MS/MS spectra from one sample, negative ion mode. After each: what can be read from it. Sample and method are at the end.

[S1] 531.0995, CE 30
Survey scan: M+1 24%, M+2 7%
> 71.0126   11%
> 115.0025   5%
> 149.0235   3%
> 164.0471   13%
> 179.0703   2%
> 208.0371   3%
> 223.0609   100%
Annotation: By mass alone: 71.0126 C3H3O2-. Tentative formulas, best first: C22H27O11S2- (100% of fragment height). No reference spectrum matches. Elutes at 358 s.

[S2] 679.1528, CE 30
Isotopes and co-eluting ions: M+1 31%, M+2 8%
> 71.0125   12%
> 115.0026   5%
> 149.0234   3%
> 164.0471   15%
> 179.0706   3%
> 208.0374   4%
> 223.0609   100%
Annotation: The ion is C30H31O18-. Elutes at 359 s.

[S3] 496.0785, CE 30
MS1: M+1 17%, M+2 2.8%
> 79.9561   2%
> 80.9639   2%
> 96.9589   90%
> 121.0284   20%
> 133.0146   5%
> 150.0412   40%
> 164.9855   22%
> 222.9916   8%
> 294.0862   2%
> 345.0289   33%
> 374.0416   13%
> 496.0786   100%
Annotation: Tentative composition C17H23N2O11S2-. What was isolated is the M+1 isotope of that ion. Elutes at 361 s.

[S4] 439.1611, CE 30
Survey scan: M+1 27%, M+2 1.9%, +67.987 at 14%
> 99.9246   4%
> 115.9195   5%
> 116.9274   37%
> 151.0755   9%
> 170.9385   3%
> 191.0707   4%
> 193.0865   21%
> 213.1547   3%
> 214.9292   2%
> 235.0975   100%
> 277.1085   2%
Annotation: Likely formula C21H28O10 ([M-H]-, ion C21H27O10-). Elutes at 364 s.

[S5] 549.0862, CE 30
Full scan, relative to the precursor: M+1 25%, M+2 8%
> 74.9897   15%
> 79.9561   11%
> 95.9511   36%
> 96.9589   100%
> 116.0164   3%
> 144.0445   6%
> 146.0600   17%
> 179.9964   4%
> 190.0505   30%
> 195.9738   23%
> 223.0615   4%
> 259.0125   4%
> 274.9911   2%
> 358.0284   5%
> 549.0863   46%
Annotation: Likely formula C20H26N2O12S2 ([M-H]-, ion C20H25N2O12S2-). Elutes at 369 s.
Peaks:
74.9897 = C2H3OS-
96.9589 = HO4S-
144.0445 = C9H6NO-
146.0600 = C9H8NO-
190.0505 = C10H8NO3-
549.0863 = precursor

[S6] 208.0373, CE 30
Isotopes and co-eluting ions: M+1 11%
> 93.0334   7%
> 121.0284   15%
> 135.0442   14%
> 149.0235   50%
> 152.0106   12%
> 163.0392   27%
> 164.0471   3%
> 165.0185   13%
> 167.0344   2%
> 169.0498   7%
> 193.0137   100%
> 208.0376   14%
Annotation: Tentative formulas, best first: C6H11NO5P- (92% of fragment height). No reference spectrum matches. Elutes at 357 s.

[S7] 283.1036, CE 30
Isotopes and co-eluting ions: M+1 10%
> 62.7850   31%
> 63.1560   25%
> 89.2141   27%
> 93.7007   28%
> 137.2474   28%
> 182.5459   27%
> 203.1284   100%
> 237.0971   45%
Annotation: Tentative composition C10H19O9-. A better scan would help confirm this. Elutes at 368 s.

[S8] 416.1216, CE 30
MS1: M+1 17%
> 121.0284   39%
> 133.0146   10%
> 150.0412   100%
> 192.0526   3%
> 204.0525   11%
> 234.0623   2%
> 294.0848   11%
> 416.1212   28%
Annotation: Likely formula C18H19N5O7 ([M-H]-, ion C18H18N5O7-). Likely class: Purine nucleosides. Elutes at 367 s.
Peaks:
121.0284 = C7H5O2-
150.0412 = C5H4N5O-
204.0525 = C10H8N2O3-•
294.0848 = C16H12N3O3-
416.1212 = precursor

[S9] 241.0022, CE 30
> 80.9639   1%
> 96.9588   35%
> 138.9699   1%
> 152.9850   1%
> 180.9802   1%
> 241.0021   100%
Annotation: Tentative formulas, best first: C6H9O8S- (100% of fragment height). Top candidate: [M-H]- of C6H10O8S. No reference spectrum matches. Elutes at 360 s.

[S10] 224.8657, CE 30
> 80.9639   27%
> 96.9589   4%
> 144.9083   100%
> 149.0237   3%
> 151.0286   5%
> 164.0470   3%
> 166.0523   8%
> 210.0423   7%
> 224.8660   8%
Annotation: Reads as inorganic or metal-containing ion. A better scan would help confirm this. Elutes at 359 s.

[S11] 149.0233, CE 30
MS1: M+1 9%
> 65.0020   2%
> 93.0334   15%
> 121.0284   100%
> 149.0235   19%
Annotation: Tentative composition C8H5O3-. Elutes at 359 s.
Peaks:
93.0334 = C6H5O- (C2O2 lost)
121.0284 = C7H5O2- (CO lost)
149.0235 = precursor

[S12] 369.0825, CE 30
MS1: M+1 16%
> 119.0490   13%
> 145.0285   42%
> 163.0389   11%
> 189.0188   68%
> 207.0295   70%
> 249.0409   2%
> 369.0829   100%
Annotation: Neutral losses: C6H10O5 to 207.0295, C6H12O6 to 189.0188. No confident formula. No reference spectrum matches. Elutes at 362 s.

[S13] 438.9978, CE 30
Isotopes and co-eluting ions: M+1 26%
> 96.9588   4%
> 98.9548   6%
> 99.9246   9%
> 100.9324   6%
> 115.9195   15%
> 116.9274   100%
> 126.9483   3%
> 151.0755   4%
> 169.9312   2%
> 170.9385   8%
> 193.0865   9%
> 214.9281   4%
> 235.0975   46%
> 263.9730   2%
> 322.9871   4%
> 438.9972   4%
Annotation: Reads as inorganic or metal-containing ion. Elutes at 361 s.

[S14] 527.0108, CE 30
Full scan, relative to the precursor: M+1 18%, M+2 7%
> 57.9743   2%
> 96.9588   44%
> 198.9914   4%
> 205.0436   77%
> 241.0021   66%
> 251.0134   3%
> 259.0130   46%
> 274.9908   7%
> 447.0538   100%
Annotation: Tentative composition C16H19N2O12S3-. Elutes at 361 s.
Ranked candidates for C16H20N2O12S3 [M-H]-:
0.11 (N-Sulfoindol-3-yl)methylglucosinolate, O=S(=O)(O)ON=C(Cc1cn(S(=O)(=O)O)c2ccccc12)SC1OC(CO)C(O)C(O)C1O
0.04 O=S(=O)(O)OCC1OC(SC(Cc2c[nH]c3ccccc23)=NOS(=O)(=O)O)C(O)C(O)C1O (in silico)
0.03 O=S(=O)(O)ON=C(Cc1c[nH]c2ccccc12)SC1OC(CO)C(OS(=O)(=O)O)C(O)C1O (in silico)
0.82 none of these
Peaks:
96.9588 = HO4S-
241.0021 = C9H7NO5S-•

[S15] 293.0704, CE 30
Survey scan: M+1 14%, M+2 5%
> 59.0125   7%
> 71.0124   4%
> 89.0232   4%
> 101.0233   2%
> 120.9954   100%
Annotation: Tentative formulas, best first: C11H17O7S- (94% of fragment height); C12H13N4O3S- (100% of fragment height). Top candidate: [M-H]- of C11H18O7S. Under C11H17O7S-: fragment formulas: 120.9954 C3H5O3S-, 71.0124 C3H3O2-, 59.0125 C2H3O2-. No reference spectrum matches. Elutes at 370 s.

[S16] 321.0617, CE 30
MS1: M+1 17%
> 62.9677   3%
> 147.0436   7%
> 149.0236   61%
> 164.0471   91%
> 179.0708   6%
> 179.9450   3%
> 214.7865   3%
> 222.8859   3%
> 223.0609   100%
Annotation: Likely formula C15H14O8 ([M-H]-, ion C15H13O8-). Elutes at 357 s.
Ranked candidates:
0.15 Sinapoyl malate, COc1cc(C=CC(=O)OC(CC(=O)O)C(=O)O)cc(OC)c1O as [M-H-H2O]-
0.15 COc1cc(C=CC(=O)O)cc(OC)c1OC(=O)C=CC(=O)O as [M-H]- (in silico)
0.70 none of these
Peaks:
147.0436 = C9H7O2-
149.0236 = C8H5O3-
164.0471 = C9H8O3-•

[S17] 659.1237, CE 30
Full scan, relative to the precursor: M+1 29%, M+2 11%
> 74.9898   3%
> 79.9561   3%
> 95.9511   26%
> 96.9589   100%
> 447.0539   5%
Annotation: Reads as inorganic or metal-containing ion. Elutes at 367 s.

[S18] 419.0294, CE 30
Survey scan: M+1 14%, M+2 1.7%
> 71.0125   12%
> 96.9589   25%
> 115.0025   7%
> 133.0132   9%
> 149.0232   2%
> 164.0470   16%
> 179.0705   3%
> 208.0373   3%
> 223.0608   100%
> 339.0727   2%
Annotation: Likely formula C15H16O12S ([M-H]-, ion C15H15O12S-). Elutes at 359 s.

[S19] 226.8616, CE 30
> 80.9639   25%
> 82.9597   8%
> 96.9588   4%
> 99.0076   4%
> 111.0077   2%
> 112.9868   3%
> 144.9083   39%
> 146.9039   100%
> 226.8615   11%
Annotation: Reads as inorganic or metal-containing ion. Elutes at 360 s.

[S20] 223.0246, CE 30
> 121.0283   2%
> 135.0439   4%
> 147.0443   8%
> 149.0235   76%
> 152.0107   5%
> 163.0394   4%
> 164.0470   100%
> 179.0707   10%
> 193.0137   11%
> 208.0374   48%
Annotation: Likely formula C10H8O6 ([M-H]-, ion C10H7O6-). Much of the strong signal is not assigned to this ion. The spectrum may be mixed. Elutes at 365 s.

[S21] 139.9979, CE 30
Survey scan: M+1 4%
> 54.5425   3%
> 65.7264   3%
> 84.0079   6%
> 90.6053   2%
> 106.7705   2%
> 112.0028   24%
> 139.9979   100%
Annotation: Tentative composition C5H2NO4-. A better scan would help confirm this. Elutes at 365 s.
Peaks:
84.0079 = C3H2NO2- (C2O2 lost)
112.0028 = C4H2NO3- (CO lost)
139.9979 = precursor

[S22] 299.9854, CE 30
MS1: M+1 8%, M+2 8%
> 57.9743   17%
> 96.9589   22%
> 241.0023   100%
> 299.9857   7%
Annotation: Tentative composition C7H10NO8S2-. Elutes at 359 s.

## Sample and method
Species: Arabidopsis thaliana
Instrument: Thermo Q Exactive HF hybrid Orbitrap
Method: HILIC amide, negative mode
Material: plant tissue
Title: Arabidopsis Nit1 knockout metabolomics
